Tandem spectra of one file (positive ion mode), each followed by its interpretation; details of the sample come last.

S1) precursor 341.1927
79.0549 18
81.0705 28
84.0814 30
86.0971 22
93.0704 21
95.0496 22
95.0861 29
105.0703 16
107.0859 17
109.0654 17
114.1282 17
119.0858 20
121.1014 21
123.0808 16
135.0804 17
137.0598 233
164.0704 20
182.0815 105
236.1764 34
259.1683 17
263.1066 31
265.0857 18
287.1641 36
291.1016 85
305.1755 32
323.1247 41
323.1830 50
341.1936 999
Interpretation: Losses from the precursor: H2O to 323.1830. By mass alone: 123.0808 C8H11O+, 121.1014 C9H13+, 119.0858 C9H11+, 114.1282 C7H16N+, 109.0654 C7H9O+, 107.0859 C8H11+, 105.0703 C8H9+, 95.0861 C7H11+, 95.0496 C6H7O+, 93.0704 C7H9+, 86.0971 C5H12N+, 84.0814 C5H10N+, 81.0705 C6H9+, 79.0549 C6H7+. It comes off at 272 s.

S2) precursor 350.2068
84.0814 999 C5H10N+
86.0971 196 C5H12N+
137.0712 68 C7H9N2O+
148.1122 55 C10H14N+
176.1071 70 C11H14NO+
193.1338 125 C11H17N2O+
204.1022 59 C12H14NO2+
221.1286 111 C12H17N2O2+
259.1806 64 C16H23N2O+
276.2073 74 C16H26N3O+
286.1915 73 C17H24N3O+
304.2020 807 C17H26N3O2+
350.2047 459 C18H28N3O4+ (precursor)
Interpretation: Best ion formula, uncertain: C18H28N3O4+. It comes off at 273 s.

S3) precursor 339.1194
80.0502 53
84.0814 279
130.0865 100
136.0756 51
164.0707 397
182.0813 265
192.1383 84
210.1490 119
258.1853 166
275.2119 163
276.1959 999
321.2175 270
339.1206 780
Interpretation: By mass alone: 130.0865 C6H12NO2+, 84.0814 C5H10N+, 80.0502 C5H6N+. It comes off at 278 s.

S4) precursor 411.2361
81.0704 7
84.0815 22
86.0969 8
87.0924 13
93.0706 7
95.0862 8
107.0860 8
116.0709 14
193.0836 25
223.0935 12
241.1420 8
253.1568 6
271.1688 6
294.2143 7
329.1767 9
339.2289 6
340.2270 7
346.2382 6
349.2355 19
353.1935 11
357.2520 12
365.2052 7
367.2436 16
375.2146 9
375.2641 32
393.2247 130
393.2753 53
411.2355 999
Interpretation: By mass alone: 116.0709 C5H10NO2+, 107.0860 C8H11+, 95.0862 C7H11+, 93.0706 C7H9+, 87.0924 C4H11N2+, 86.0969 C5H12N+, 84.0815 C5H10N+, 81.0704 C6H9+. It comes off at 276 s.

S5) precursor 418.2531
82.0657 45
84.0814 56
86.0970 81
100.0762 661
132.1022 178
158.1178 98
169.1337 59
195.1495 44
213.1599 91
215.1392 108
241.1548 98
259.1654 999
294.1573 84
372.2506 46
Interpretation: By mass alone: 132.1022 C6H14NO2+, 100.0762 C5H10NO+, 86.0970 C5H12N+, 84.0814 C5H10N+. Formula candidates: C19H36N3O7+, score 0.24. It comes off at 280 s.

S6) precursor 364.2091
81.0705 18 C6H9+
154.0839 27 C6H13NNaO2+
233.1141 46
251.1249 106 C12H20NaO4+
292.1996 21
318.2078 16
346.1993 363 C18H29NNaO4+
364.2104 999 C18H31NNaO5+ (precursor)
Interpretation: Ion C18H31NNaO5+, likely [M+Na]+ of C18H31NO5; structure open. It comes off at 278 s.

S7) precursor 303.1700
84.0814 664 C5H10N+
124.0760 192 C7H10NO+
133.0650 49 C9H9O+
144.1384 76 C8H18NO+
158.0603 45 C10H8NO+
174.0915 67 C11H12NO+
180.1020 999 C10H14NO2+
257.1284 80 C15H17N2O2+
257.1645 245 C16H21N2O+
285.1229 79
303.1698 282 C17H23N2O3+ (precursor)
Interpretation: Ion C17H23N2O3+, likely [M+H]+ of C17H22N2O3; structure open. A better scan would help confirm this. It comes off at 270 s.

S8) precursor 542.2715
86.0608 51 C4H8NO+
86.0970 113 C5H12N+
99.0446 107 C5H7O2+
117.0550 185 C5H9O3+
120.0812 67 C8H10N+
132.1022 239 C6H14NO2+
166.0865 42 C9H12NO2+
187.1443 273 C9H19N2O2+
190.1069 48 C8H16NO4+
215.1393 153 C10H19N2O3+
233.1498 999 C10H21N2O4+
365.1724 46 C18H25N2O6+
383.1814 329 C18H27N2O7+
524.2621 71 C25H38N3O9+
542.2707 849 C25H40N3O10+ (precursor)
Interpretation: Ion C25H40N3O10+, likely [M+H]+ of C25H39N3O10; structure open. It comes off at 280 s.

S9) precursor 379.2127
81.0706 91 C6H9+
84.0813 59
85.0654 61 C5H9O+
93.0704 61 C7H9+
95.0861 93 C7H11+
97.0653 122 C6H9O+
105.0703 65 C8H9+
107.0859 62 C8H11+
109.0651 57 C7H9O+
111.0808 75 C7H11O+
121.0651 672 C8H9O+
123.0806 111 C8H11O+
133.1013 65 C10H13+
135.0806 63 C9H11O+
145.1013 85 C11H13+
147.1170 157 C11H15+
157.1013 108 C12H13+
173.0960 62 C12H13O+
267.1739 120 C19H23O+
268.1823 106 C19H24O+•
269.1907 62 C19H25O+
279.1740 163 C20H23O+
297.1848 132 C20H25O2+
307.1686 205 C21H23O2+
325.1796 226 C21H25O3+
343.1910 310 C21H27O4+
361.2020 88 C21H29O5+
379.2126 999 C21H31O6+ (precursor)
Interpretation: Best ion formula, uncertain: C21H31O6+. A better scan would help confirm this. It comes off at 279 s.
Chance of each structure for C21H30O6 [M+H]+: CC12CCC(=O)C=C1CCC1C2C(O)CC2(C)C1CCC2(O)C(=O)C(O)O: 9% | 18-hydroxycortisol, CC12CCC(=O)C=C1CCC1C2C(O)CC2(CO)C1CCC2(O)C(=O)CO: 5% | CC12CCC(=O)C=C1CC(O)C1C2C(O)CC2(C)C1CCC2(O)C(=O)CO: 3% | CC12CCC(=O)C=C1CCC1C2C(O)CC23COC(O)(CO)C2(O)CCC13: 3% | CC12CCC(=O)C=C1CCC1C2C(O)CC2(C)C(O)(C(=O)CO)CCC12O: 3% | not listed: 77%

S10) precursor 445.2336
137.0598 415 C8H9O2+
179.0704 145 C10H11O3+
249.1598 52 C14H21N2O2+
250.1438 999 C14H20NO3+
267.1703 743 C14H23N2O3+
445.2333 324 C24H33N2O6+ (precursor)
Interpretation: [M+H]+ of C24H32N2O6; best candidate, uncertain: JBIR-94, COc1cc(CCC(=O)NCCCCNC(=O)CCc2ccc(O)c(OC)c2)ccc1O. It comes off at 281 s.
Chance of each structure for C24H32N2O6 [M+H]+: JBIR-94, COc1cc(CCC(=O)NCCCCNC(=O)CCc2ccc(O)c(OC)c2)ccc1O: 68% | not listed: 32%

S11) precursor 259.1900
79.0549 217 C6H7+
81.0705 701 C6H9+
93.0704 402 C7H9+
95.0861 733 C7H11+
105.0703 176 C8H9+
107.0859 290 C8H11+
109.1017 381 C8H13+
111.0445 381 C6H7O2+
121.0651 507 C8H9O+
121.1015 719 C9H13+
131.0856 233 C10H11+
133.1013 171 C10H13+
135.1170 401 C10H15+
145.1014 474 C11H13+
149.1325 170 C11H17+
159.1169 407 C12H15+
167.1434 280 C11H19O+
169.1014 223
177.1276 506 C12H17O+
177.1639 535 C13H21+
187.1121 451
187.1483 522 C14H19+
195.1382 364 C12H19O2+
205.1226 999
205.1587 311 C14H21O+
223.1329 410
223.1687 410 C14H23O2+
241.1436 968
Interpretation: Best ion formula, uncertain: C14H27O4+. It comes off at 278 s.

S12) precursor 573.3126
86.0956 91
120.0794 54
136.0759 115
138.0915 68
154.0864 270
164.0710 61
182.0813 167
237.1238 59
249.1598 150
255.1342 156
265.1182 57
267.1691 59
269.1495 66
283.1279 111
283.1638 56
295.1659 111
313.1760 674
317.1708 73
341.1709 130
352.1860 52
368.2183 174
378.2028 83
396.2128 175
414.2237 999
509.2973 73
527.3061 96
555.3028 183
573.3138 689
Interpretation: Losses from the precursor: H2O to 555.3028. By mass alone: 136.0759 C8H10NO+. Formula candidates: C26H45N4O10+, score 0.44. It comes off at 277 s.

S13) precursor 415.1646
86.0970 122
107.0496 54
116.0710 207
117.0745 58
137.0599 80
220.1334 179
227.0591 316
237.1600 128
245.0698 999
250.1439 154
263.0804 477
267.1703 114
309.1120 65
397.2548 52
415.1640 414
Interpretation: By mass alone: 116.0710 C5H10NO2+, 107.0496 C7H7O+, 86.0970 C5H12N+. Formula candidates: C17H27N4O6S+, score 0.16. It comes off at 275 s.

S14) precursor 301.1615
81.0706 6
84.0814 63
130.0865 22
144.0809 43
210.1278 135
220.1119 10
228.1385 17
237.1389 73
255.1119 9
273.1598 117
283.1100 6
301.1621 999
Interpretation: By mass alone: 84.0814 C5H10N+. It comes off at 273 s.

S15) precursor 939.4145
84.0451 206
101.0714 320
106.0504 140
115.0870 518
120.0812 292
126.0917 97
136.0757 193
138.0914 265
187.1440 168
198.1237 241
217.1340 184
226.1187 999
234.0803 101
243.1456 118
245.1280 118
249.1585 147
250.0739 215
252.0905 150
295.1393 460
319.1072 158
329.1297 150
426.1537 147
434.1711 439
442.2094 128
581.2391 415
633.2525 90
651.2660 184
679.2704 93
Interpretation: By mass alone: 126.0917 C7H12NO+, 120.0812 C8H10N+, 115.0870 C5H11N2O+, 106.0504 C3H8NO3+, 101.0714 C4H9N2O+, 84.0451 C4H6NO+. It comes off at 277 s.

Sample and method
Organism or sample type: Mus musculus
Instrument: Q Exactive
Preparation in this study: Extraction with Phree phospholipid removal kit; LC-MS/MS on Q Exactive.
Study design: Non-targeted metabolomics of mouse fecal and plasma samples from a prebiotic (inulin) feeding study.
This injection: material: feces; extract: Phree phospholipid removal kit; treatment: inulin prebiotic
Project: Plasma and Fecal Samples
